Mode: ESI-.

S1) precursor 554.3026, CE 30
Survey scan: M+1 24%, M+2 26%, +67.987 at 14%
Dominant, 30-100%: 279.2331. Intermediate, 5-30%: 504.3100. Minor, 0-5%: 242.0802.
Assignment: Tentatively the lipid LPC 18:2 (C26H50NO7P, [M+Cl]-). Eluted at 134 s.
Assigned peaks: 279.2331: C18H31O2-

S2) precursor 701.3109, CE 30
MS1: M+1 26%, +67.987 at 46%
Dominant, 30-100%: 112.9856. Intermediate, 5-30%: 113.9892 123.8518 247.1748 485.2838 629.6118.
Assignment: Candidate ion formulas, none certain: C37H45ClF3N4O4- (78% of fragment height). Eluted at 168 s.

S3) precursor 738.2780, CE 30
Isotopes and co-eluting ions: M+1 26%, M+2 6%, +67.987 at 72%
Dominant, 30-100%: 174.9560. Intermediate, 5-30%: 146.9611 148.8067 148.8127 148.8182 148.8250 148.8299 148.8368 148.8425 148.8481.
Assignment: Candidate ion formulas, none certain: C30H50N3O14P2- (38% of fragment height). Eluted at 181 s.

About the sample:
Species: Helicoverpa armigera
Mass spectrometer: Thermo Fusion Tribrid Orbitrap
Treatment: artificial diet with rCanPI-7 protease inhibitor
Time: mid response (12-24 h)
Material: whole larvae
Medium: artificial diet
Method: negative mode
Sample: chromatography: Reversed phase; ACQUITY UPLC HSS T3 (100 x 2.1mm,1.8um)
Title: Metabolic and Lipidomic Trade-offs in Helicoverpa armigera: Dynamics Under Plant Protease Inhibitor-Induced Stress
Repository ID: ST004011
